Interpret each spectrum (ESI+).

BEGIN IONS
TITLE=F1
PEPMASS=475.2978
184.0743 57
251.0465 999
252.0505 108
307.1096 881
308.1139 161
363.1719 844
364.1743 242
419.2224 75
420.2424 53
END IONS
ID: Likely formula C28H43O4P ([M+H]+, ion C28H44O4P+). Likely class: Organic phosphoric acids and derivatives. Estimated probability 0.90. RT = 8.2 min.
Possible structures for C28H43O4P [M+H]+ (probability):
  bis(2,4-ditert-butylphenyl) hydrogen phosphate, CC(C)(C)c1ccc(OP(=O)(O)Oc2ccc(C(C)(C)C)cc2C(C)(C)C)c(C(C)(C)C)c1 30%
  bis(2,6-ditert-butylphenyl) hydrogen phosphate, CC(C)(C)c1cccc(C(C)(C)C)c1OP(=O)(O)Oc1c(C(C)(C)C)cccc1C(C)(C)C 7%
  CC(C)(C)CC(C)(C)c1ccc(OP(=O)(O)Oc2ccc(C(C)(C)CC(C)(C)C)cc2)cc1 4%
  bis(3,5-ditert-butylphenyl) hydrogen phosphate, CC(C)(C)c1cc(OP(=O)(O)Oc2cc(C(C)(C)C)cc(C(C)(C)C)c2)cc(C(C)(C)C)c1 3%
  none of these 56%

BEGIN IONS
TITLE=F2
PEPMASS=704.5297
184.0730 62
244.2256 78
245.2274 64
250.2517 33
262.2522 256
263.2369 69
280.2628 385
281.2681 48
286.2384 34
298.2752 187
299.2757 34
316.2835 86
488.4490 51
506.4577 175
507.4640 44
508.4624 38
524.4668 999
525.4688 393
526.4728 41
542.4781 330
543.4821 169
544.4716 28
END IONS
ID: Tentatively the lipid HexCer 32:1;O4 (C38H73NO10, [M+H]+). Estimated probability 0.67. RT = 9.1 min

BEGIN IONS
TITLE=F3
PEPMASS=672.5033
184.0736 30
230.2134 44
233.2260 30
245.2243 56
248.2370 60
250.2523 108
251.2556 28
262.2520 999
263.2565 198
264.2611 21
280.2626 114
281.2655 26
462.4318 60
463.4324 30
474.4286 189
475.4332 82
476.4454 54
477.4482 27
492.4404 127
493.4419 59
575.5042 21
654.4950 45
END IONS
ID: Likely the lipid HexCer 31:2;O3 (C37H69NO9, [M+H]+). Estimated probability 0.81. RT = 9.1 min

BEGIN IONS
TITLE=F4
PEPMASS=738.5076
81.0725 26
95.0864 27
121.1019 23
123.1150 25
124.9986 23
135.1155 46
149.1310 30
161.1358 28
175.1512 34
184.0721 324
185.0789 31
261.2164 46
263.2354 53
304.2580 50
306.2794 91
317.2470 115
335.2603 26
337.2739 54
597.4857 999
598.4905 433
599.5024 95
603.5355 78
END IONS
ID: Composition C41H73NO8P+; not identified further. RT = 9.1 min

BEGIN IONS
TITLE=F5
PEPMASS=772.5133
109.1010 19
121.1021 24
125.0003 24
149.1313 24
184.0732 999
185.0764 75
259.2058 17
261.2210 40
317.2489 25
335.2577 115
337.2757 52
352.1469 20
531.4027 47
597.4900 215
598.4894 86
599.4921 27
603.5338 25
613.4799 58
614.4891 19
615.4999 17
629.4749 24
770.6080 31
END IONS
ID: Tentatively the lipid PS 35:3 (C41H74NO10P, [M+H]+). This scan alone may not settle the call. Estimated probability 0.69. RT = 9.2 min

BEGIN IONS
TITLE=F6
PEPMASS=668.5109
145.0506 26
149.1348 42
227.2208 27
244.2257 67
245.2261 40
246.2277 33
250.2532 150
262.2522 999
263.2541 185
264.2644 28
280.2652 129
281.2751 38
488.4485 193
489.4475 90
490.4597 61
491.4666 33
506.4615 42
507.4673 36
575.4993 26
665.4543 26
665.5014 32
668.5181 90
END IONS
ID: Tentatively the lipid HexCer 32:3;O2 (C38H69NO8, [M+H]+). Estimated probability 0.61. RT = 9.4 min

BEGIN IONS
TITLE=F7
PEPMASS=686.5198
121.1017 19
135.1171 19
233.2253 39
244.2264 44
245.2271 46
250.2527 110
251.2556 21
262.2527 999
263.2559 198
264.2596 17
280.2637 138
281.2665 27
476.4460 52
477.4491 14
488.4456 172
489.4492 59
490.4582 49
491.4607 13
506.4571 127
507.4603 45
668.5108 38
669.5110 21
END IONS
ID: Tentatively the lipid HexCer 32:2;O3 (C38H71NO9, [M+H]+). Estimated probability 0.62. RT = 9.5 min

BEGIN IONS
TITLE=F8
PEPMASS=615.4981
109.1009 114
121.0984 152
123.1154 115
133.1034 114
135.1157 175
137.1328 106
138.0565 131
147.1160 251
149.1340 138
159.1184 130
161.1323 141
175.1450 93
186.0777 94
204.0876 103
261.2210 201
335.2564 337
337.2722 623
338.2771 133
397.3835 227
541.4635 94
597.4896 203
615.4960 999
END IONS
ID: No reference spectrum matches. No confident formula. Neutral losses: H2O to 597.4896. Low-mass fragments fit 161.1323 C12H17+, 137.1328 C10H17+, 109.1009 C8H13+. RT = 9.5 min

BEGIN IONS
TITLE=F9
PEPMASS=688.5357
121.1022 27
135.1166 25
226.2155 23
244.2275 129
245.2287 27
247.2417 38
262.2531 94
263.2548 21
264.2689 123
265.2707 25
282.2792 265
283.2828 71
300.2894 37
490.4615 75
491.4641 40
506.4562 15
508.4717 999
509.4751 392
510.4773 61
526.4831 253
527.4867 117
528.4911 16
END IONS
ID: Tentatively the lipid HexCer 32:1;O3 (C38H73NO9, [M+H]+). Estimated probability 0.55. RT = 9.5 min

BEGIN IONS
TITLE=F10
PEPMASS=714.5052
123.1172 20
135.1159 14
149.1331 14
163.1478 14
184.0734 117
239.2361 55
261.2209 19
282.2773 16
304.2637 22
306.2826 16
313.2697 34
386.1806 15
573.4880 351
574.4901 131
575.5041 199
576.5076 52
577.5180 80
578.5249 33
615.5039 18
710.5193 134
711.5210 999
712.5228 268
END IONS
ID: Composition C39H73NO8P+; not identified further. Some main peaks are unassigned, so the spectrum may be mixed. RT = 9.5 min

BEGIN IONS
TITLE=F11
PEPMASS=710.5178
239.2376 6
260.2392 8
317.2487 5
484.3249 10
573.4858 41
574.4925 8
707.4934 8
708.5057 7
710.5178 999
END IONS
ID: Tentatively the lipid HexCer 32:1;O3 (C38H73NO9, [M+Na]+). Another ion of the same compound would help confirm this. Estimated probability 0.51. RT = 9.5 min

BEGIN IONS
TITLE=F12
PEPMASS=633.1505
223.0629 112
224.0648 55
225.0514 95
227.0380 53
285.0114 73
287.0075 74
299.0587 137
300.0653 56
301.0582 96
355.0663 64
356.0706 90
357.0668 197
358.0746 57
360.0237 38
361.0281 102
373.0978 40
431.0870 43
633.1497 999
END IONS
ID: Likely siloxane background ion. Estimated probability 0.95. RT = 9.6 min

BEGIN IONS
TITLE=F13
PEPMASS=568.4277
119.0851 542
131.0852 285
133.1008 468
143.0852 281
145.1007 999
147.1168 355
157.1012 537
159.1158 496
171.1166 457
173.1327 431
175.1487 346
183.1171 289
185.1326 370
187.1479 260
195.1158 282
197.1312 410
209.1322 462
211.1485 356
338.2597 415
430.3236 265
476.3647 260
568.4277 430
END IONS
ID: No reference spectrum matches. No confident formula. Low-mass fragments fit 157.1012 C12H13+, 145.1007 C11H13+, 119.0851 C9H11+. RT = 9.7 min

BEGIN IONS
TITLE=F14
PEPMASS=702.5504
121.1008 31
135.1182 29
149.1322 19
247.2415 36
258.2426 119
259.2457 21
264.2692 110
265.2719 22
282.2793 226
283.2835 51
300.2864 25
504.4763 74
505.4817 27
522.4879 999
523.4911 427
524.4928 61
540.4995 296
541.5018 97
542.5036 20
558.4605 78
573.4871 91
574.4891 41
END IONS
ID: Tentatively the lipid HexCer 33:1;O3 (C39H75NO9, [M+H]+). Estimated probability 0.57. RT = 9.9 min

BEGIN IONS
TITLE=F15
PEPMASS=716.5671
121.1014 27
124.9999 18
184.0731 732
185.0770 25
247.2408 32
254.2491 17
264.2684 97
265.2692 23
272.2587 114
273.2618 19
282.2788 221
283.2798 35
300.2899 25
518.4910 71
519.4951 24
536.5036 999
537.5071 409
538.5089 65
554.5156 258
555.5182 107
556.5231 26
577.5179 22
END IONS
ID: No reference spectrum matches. No confident formula. Neutral losses: C6H10O5 to 554.5156, C6H12O6 to 536.5036. RT = 10.1 min

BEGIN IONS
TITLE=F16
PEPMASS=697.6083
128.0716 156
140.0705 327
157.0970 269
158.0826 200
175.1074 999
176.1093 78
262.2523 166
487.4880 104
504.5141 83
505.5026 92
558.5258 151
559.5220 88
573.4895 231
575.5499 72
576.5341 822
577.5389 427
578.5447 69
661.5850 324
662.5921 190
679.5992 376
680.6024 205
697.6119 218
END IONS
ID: Ion formula probably C41H81N2O6+. Estimated probability 0.70. RT = 10.2 min

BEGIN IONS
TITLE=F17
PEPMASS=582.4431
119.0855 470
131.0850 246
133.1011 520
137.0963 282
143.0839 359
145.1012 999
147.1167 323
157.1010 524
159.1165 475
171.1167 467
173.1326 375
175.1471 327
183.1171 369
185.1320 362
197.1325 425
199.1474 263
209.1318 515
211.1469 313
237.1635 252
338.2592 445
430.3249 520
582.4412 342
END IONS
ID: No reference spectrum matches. No confident formula. Low-mass fragments fit 157.1010 C12H13+, 145.1012 C11H13+, 133.1011 C10H13+. RT = 10.5 min

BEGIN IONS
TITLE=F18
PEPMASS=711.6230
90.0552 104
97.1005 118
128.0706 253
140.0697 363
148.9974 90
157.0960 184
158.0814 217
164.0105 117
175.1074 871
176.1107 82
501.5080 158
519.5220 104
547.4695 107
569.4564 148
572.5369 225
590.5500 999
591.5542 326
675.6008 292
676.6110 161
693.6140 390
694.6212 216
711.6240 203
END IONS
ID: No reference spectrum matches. No confident formula. Neutral losses: H2O to 693.6140, 2 H2O to 675.6008. Low-mass fragments fit 158.0814 C7H12NO3+, 97.1005 C7H13+, 90.0552 C3H8NO2+. RT = 10.5 min

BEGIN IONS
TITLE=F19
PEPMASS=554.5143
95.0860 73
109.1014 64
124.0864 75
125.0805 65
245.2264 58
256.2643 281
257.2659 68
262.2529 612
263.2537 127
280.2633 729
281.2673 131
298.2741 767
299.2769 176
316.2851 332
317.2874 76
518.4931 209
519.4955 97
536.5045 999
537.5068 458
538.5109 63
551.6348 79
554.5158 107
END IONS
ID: Tentatively the lipid Cer 34:1;O3 (C34H67NO4, [M+H]+). Estimated probability 0.62. RT = 10.6 min

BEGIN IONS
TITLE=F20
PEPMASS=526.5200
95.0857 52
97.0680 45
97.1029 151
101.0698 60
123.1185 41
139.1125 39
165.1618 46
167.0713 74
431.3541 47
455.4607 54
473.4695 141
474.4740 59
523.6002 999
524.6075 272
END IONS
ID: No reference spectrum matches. No confident formula. Low-mass fragments fit 167.0713 C9H11O3+, 95.0857 C7H11+. RT = 10.6 min

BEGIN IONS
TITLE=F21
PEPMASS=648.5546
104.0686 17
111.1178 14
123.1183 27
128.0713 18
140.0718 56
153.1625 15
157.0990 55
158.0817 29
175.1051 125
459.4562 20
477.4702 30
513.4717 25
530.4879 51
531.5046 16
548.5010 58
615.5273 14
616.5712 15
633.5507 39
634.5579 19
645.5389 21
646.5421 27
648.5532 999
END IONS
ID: Ion formula probably C38H75NNaO5+. Another ion of the same compound would help confirm this. RT = 10.7 min

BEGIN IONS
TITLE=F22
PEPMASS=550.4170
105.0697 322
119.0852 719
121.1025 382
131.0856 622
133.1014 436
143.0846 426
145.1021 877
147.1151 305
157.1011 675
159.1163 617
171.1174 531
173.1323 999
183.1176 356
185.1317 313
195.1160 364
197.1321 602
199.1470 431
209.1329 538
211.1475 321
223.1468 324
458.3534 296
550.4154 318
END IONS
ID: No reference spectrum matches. No confident formula. Low-mass fragments fit 173.1323 C13H17+, 145.1021 C11H13+, 119.0852 C9H11+. RT = 10.8 min

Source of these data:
Source given for the study: food metagenome
MS platform: maXis
Food description: green lentils uncooked
Extract: ethanol
Material: Lentils_dry_cooked_NS_as_to_fat_added_in_cooking
Method: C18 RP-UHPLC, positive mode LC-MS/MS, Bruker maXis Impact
Study: GFOP - Food - Plate22 grain complex
Repository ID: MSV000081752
